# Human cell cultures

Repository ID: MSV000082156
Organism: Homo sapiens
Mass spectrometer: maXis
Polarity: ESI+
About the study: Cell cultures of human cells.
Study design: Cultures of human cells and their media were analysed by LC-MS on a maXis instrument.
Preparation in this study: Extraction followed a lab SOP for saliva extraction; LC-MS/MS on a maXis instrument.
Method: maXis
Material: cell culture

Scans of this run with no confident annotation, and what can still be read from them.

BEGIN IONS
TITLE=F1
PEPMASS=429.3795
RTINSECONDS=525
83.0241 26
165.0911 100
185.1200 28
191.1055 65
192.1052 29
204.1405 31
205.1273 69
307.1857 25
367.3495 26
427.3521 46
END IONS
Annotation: Tentative composition C29H49O2+. This scan alone may not settle the call.

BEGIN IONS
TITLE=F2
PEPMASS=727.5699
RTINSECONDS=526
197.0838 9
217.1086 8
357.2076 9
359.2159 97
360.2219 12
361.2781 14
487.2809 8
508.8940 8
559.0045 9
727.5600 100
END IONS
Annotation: Candidate ion formulas, none certain: C42H80O7P+ 0.16. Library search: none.

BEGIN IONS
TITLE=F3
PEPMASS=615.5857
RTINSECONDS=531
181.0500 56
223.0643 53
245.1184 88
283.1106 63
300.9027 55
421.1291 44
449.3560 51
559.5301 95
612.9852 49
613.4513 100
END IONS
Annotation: Tentative composition C38H76N2NaO2+. Another ion of the same compound would help confirm this.

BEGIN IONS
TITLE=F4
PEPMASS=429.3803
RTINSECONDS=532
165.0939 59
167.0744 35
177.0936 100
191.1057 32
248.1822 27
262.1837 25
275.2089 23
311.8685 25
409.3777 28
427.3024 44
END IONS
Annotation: Tentative composition C29H49O2+. This scan alone may not settle the call.

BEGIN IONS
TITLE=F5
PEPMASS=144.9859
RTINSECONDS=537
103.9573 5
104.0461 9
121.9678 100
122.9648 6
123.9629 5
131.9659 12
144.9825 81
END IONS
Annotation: Tentative composition C5H2N2NaS+. Much of the strong signal is not assigned to this ion.

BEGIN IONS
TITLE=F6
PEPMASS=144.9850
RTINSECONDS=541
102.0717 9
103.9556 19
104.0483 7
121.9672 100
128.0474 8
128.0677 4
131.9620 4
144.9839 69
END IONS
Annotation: Tentative composition C5H2N2NaS+. This scan alone may not settle the call. Much of the strong signal is not assigned to this ion.

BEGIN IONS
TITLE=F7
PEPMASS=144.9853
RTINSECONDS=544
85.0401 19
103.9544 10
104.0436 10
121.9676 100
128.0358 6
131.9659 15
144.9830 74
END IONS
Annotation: Tentative composition C5H2N2NaS+. This scan alone may not settle the call. Much of the strong signal is not assigned to this ion.

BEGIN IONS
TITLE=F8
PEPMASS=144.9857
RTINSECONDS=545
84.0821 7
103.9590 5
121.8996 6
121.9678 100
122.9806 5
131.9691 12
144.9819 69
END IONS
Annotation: Tentative composition C5H2N2NaS+. Much of the strong signal is not assigned to this ion.

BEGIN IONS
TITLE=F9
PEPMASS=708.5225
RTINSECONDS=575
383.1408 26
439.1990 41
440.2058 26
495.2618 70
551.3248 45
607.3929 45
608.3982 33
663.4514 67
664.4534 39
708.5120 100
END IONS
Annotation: Candidate ion formulas, none certain: C37H75NO9P+ 0.22. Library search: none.

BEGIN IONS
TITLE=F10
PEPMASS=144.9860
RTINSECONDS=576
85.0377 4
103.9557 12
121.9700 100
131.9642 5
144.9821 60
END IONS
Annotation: Tentative composition C5H2N2NaS+. Much of the strong signal is not assigned to this ion.

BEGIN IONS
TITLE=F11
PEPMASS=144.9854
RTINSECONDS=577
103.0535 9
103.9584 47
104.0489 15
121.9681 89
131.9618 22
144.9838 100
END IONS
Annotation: Tentative composition C5H2N2NaS+. This scan alone may not settle the call. Much of the strong signal is not assigned to this ion.

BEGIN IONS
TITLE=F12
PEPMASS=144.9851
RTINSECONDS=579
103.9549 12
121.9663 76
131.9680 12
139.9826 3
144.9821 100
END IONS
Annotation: Reads as chromium adduct ion (CrC2H7NO3+).

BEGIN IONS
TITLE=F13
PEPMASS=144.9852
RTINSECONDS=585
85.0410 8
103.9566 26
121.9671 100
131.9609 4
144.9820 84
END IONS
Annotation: Tentative composition C5H2N2NaS+. This scan alone may not settle the call. Much of the strong signal is not assigned to this ion.
